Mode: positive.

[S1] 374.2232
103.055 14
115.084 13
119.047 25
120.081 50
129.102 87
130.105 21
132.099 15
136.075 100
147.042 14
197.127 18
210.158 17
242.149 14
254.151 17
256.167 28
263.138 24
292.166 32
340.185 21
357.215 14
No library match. No confident formula. By mass alone: 120.081 C8H10N+, 103.055 C8H7+. It comes off at 3.9 min.

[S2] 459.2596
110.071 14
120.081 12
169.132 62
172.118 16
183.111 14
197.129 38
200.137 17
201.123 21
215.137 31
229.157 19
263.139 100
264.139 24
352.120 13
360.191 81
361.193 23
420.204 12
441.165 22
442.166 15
Best ion formula, uncertain: C24H35N4O5+. It comes off at 3.8 min.

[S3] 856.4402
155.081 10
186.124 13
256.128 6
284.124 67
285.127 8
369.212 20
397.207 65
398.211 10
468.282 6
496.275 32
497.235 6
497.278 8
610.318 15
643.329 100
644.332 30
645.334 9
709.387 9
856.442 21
Assigned ions: 186.124 C8H16N3O2+, 155.081 C7H11N2O2+. Likely formula C37H61N9O14 ([M+H]+, ion C37H62N9O14+). Class: Carboxylic acids and derivatives. It comes off at 3.6 min.
Chance of each structure for C37H61N9O14 [M+H]+: 7% CCC(C)C(NC(=O)C(CCC(=O)O)NC(=O)CNC(=O)C1CCCN1C(=O)C(NC(=O)C(N)CC(N)=O)C(C)C)C(=O)NC(C(=O)NC(CCC(=O)O)C(=O)O)C(C)C (in silico); 4% CC(C)CC(NC(=O)C(CCC(=O)O)NC(=O)CNC(=O)C1CCCN1C(=O)C(NC(=O)C(N)CC(N)=O)C(C)C)C(=O)NC(C(=O)NC(CCC(=O)O)C(=O)O)C(C)C (in silico); 89% something else

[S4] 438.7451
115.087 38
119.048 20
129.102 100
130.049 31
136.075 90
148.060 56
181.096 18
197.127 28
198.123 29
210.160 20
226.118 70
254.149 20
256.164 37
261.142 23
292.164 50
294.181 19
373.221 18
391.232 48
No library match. No confident formula. By mass alone: 115.087 C5H11N2O+. It comes off at 3.7 min.

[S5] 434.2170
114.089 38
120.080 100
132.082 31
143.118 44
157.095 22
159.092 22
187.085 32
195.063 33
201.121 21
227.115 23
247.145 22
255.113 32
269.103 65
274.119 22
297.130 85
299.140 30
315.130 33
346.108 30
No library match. No confident formula. By mass alone: 143.118 C7H15N2O+, 120.080 C8H10N+. It comes off at 4.3 min.

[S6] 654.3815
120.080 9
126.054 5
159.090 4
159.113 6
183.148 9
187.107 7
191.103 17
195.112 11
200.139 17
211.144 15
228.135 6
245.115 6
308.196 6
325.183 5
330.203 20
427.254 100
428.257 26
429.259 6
Tentatively CCC(C)C(NC(=O)C(N)CC(N)=O)C(=O)N1CCCC1C(=O)N1CCCC1C(=O)NC(CC(C)C)C(=O)NC(C(=O)O)C(C)O or a related isomer (C30H51N7O9, [M+H]+). Class: Polypeptides. It comes off at 3.8 min.
Chance of each structure for C30H51N7O9 [M+H]+: 37% CCC(C)C(NC(=O)C(N)CC(N)=O)C(=O)N1CCCC1C(=O)N1CCCC1C(=O)NC(CC(C)C)C(=O)NC(C(=O)O)C(C)O; 6% CC(C)CC(NC(=O)C1CCCN1C(=O)C1CCCN1C(=O)C(CC(C)C)NC(=O)C(N)CC(N)=O)C(=O)NC(C(=O)O)C(C)O; 57% something else

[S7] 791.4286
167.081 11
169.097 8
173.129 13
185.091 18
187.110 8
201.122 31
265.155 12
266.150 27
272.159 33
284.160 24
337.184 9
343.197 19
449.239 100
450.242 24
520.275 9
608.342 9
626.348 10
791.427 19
Fragments: 272.159 C12H22N3O4+, 266.150 C13H20N3O3+, 265.155 C14H21N2O3+, 201.122 C9H17N2O3+, 185.091 C8H13N2O3+, 173.129 C8H17N2O2+. Tentatively CC(NC(=O)C(NC(=O)C(N)C(C)O)C(C)C)C(=O)NC(C)C(=O)N1CCCC1C(=O)NC(CO)C(=O)NC(C(=O)NC(Cc1ccccc1)C(=O)O)C(C)C or a related isomer (C37H58N8O11, [M+H]+). Class: Polypeptides. It comes off at 4.3 min.
Chance of each structure for C37H58N8O11 [M+H]+: 39% CC(NC(=O)C(NC(=O)C(N)C(C)O)C(C)C)C(=O)NC(C)C(=O)N1CCCC1C(=O)NC(CO)C(=O)NC(C(=O)NC(Cc1ccccc1)C(=O)O)C(C)C; 61% something else

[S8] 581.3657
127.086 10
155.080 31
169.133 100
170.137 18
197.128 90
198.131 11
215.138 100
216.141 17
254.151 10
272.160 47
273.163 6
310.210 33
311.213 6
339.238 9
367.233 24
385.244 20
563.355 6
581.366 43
Tentatively CC(C)CC(NC(=O)C(NC(=O)C1CCCN1)C(C)C)C(=O)NCC(=O)N1CCCC1C(=O)NC(C(=O)O)C(C)C or a related isomer (C28H48N6O7, [M+H]+). Class: Polypeptides. It comes off at 4.0 min.
Chance of each structure for C28H48N6O7 [M+H]+: 20% CC(C)CC(NC(=O)C(NC(=O)C1CCCN1)C(C)C)C(=O)NCC(=O)N1CCCC1C(=O)NC(C(=O)O)C(C)C; 80% something else

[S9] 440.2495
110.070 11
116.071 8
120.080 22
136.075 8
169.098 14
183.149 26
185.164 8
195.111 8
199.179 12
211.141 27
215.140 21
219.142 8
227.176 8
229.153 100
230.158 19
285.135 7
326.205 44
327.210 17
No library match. No confident formula. By mass alone: 116.071 C5H10NO2+. It comes off at 4.0 min.

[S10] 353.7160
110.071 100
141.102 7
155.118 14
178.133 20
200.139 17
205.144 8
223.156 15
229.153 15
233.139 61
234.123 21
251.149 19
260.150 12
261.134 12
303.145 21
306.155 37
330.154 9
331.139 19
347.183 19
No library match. No confident formula. By mass alone: 141.102 C7H13N2O+. It comes off at 4.5 min.

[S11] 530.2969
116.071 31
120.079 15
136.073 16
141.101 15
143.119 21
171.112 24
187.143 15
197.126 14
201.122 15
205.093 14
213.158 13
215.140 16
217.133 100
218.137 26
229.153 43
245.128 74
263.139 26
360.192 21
Main product ions: 263.139 C14H19N2O3+, 245.128 C14H17N2O2+, 229.153 C11H21N2O3+, 217.133 C13H17N2O+, 171.112 C8H15N2O2+, 116.071 C5H10NO2+. Best ion formula, uncertain: C27H40N5O6+. It comes off at 4.0 min.

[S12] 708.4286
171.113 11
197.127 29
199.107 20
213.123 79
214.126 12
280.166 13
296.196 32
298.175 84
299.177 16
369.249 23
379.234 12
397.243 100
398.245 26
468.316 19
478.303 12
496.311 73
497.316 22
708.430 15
Peaks explained: 496.311 C24H42N5O6+, 213.123 C10H17N2O3+. [M+H]+ of C34H57N7O9; probably CC(C)C(NC(=O)C(NC(=O)C1CCCN1C(=O)C(N)C(C)O)C(C)C)C(=O)NC(C(=O)N1CCCC1C(=O)N1CCCC1C(=O)O)C(C)C or a near isomer. Class: Polypeptides. It comes off at 3.7 min.
Chance of each structure for C34H57N7O9 [M+H]+: 79% CC(C)C(NC(=O)C(NC(=O)C1CCCN1C(=O)C(N)C(C)O)C(C)C)C(=O)NC(C(=O)N1CCCC1C(=O)N1CCCC1C(=O)O)C(C)C; 21% something else

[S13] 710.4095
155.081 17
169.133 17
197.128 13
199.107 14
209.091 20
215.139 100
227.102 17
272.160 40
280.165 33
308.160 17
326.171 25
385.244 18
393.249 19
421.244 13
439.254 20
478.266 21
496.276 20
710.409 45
Tentatively CC(C)CC(NC(=O)C(NC(=O)C1CCCN1C(=O)C(N)CCC(=O)O)C(C)C)C(=O)NCC(=O)N1CCCC1C(=O)NC(C(=O)O)C(C)C or a related isomer (C33H55N7O10, [M+H]+). Class: Polypeptides. It comes off at 4.1 min.
Chance of each structure for C33H55N7O10 [M+H]+: 66% CC(C)CC(NC(=O)C(NC(=O)C1CCCN1C(=O)C(N)CCC(=O)O)C(C)C)C(=O)NCC(=O)N1CCCC1C(=O)NC(C(=O)O)C(C)C; 34% something else

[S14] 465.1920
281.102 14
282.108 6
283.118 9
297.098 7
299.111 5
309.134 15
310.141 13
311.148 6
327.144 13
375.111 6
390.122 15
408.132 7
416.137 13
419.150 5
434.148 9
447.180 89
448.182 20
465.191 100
Best ion formula, uncertain: C20H29N6O5S+. Class: Benzene and substituted derivatives. It comes off at 4.0 min.

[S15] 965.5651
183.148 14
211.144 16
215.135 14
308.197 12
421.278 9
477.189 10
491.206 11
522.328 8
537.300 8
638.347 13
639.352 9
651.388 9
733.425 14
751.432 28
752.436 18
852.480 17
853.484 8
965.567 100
Likely formula C45H76N10O13 ([M+H]+, ion C45H77N10O13+). Class: Polypeptides. It comes off at 4.3 min.
Chance of each structure for C45H76N10O13 [M+H]+: 51% CCC(C)C(N)C(=O)N1CCCC1C(=O)N1CCCC1C(=O)NC(CC(C)C)C(=O)NC(C(=O)NC(CCC(N)=O)C(=O)NC(C(=O)N1CCCC1C(=O)NC(C(=O)O)C(C)C)C(C)O)C(C)O; 49% something else

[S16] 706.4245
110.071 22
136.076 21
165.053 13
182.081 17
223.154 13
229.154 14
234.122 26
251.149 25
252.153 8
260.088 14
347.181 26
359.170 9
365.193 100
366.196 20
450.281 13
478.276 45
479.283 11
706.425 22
Likely formula C33H55N9O8 ([M+H]+, ion C33H56N9O8+). Class: Polypeptides. It comes off at 4.5 min.

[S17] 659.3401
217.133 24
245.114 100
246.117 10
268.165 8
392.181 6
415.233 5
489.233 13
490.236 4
[M+H]+ of C32H46N6O9; probably CC(NC(=O)C(N)C(C)C)C(=O)N1CCCC1C(=O)NC(Cc1ccccc1)C(=O)N1CCCC1C(=O)NC(CCC(=O)O)C(=O)O or a near isomer. Class: Carboxylic acids and derivatives. It comes off at 3.8 min.
Chance of each structure for C32H46N6O9 [M+H]+: 80% CC(NC(=O)C(N)C(C)C)C(=O)N1CCCC1C(=O)NC(Cc1ccccc1)C(=O)N1CCCC1C(=O)NC(CCC(=O)O)C(=O)O; 20% something else

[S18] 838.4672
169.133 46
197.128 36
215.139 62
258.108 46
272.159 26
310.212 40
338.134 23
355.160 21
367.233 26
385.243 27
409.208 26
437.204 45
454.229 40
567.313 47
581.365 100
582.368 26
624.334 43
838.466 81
Tentatively CC(C)CC(NC(=O)C(NC(=O)C1CCCN1C(=O)C(CCC(=O)O)NC(=O)C(N)CCC(N)=O)C(C)C)C(=O)NCC(=O)N1CCCC1C(=O)NC(C(=O)O)C(C)C or a related isomer (C38H63N9O12, [M+H]+). It comes off at 4.1 min.
Chance of each structure for C38H63N9O12 [M+H]+: 30% CC(C)CC(NC(=O)C(NC(=O)C1CCCN1C(=O)C(CCC(=O)O)NC(=O)C(N)CCC(N)=O)C(C)C)C(=O)NCC(=O)N1CCCC1C(=O)NC(C(=O)O)C(C)C; 70% something else

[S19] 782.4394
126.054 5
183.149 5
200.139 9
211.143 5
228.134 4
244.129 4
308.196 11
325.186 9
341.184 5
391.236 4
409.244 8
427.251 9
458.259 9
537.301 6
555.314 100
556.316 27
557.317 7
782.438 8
Tentatively CCC(C)C(NC(=O)C(N)CC(N)=O)C(=O)N1CCCC1C(=O)N1CCCC1C(=O)NC(CC(C)C)C(=O)NC(C(=O)NC(CCC(N)=O)C(=O)O)C(C)O or a related isomer (C35H59N9O11, [M+H]+). Class: Polypeptides. It comes off at 3.9 min.
Chance of each structure for C35H59N9O11 [M+H]+: 26% CCC(C)C(NC(=O)C(N)CC(N)=O)C(=O)N1CCCC1C(=O)N1CCCC1C(=O)NC(CC(C)C)C(=O)NC(C(=O)NC(CCC(N)=O)C(=O)O)C(C)O; 74% something else

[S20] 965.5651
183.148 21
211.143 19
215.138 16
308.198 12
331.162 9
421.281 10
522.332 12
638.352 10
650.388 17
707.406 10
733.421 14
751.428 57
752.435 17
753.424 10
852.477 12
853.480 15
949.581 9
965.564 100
Likely formula C45H76N10O13 ([M+H]+, ion C45H77N10O13+). Class: Polypeptides. It comes off at 4.4 min.
Chance of each structure for C45H76N10O13 [M+H]+: 51% CCC(C)C(N)C(=O)N1CCCC1C(=O)N1CCCC1C(=O)NC(CC(C)C)C(=O)NC(C(=O)NC(CCC(N)=O)C(=O)NC(C(=O)N1CCCC1C(=O)NC(C(=O)O)C(C)C)C(C)O)C(C)O; 49% something else

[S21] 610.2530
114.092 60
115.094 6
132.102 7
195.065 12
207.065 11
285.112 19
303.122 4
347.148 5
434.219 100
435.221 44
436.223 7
Main product ions: 347.148 C19H23O6+, 303.122 C17H19O5+, 285.112 C17H17O4+, 207.065 C11H11O4+, 195.065 C10H11O4+, 132.102 C6H14NO2+. Ion formula C29H40NO13+; adduct and structure open. It comes off at 4.3 min.

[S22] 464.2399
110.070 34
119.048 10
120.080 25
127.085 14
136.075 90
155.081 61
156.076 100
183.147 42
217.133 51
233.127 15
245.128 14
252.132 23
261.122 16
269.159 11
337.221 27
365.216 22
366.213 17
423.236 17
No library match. No confident formula. By mass alone: 156.076 C6H10N3O2+, 120.080 C8H10N+, 110.070 C5H8N3+. It comes off at 4.2 min.

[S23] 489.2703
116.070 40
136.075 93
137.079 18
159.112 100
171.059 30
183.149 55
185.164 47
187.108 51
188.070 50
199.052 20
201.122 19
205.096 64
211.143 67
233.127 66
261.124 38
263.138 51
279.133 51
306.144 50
Assigned ions: 233.127 C13H17N2O2+, 211.143 C11H19N2O2+, 205.096 C11H13N2O2+, 183.149 C10H19N2O+, 159.112 C7H15N2O2+, 136.075 C8H10NO+. Best ion formula, uncertain: C25H37N4O6+. It comes off at 3.7 min.
Chance of each structure for C25H36N4O6 [M+H]+: 18% CC(C)CC(N)C(=O)N1CCCC1C(=O)NC(Cc1ccc(O)cc1)C(=O)N1CCCC1C(=O)O; 6% CCC(C)C(N)C(=O)N1CCCC1C(=O)NC(Cc1ccc(O)cc1)C(=O)N1CCCC1C(=O)O (in silico); 76% something else

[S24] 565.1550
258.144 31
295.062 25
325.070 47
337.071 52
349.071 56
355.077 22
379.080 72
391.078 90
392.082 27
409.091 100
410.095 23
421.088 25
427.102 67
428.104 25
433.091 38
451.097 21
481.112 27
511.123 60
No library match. No confident formula. Losses from the precursor: 3 H2O to 511.123. It comes off at 3.7 min.

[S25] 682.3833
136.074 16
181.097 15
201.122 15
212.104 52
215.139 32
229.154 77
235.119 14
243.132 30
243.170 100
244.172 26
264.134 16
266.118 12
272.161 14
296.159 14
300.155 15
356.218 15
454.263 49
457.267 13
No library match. No confident formula. It comes off at 4.5 min.

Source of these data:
The study covers: Homo sapiens, Rattus norvegicus
MS platform: maXis
Preparation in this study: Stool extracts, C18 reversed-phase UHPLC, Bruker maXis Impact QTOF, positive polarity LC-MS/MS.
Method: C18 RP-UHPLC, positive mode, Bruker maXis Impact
Material: stool
Study: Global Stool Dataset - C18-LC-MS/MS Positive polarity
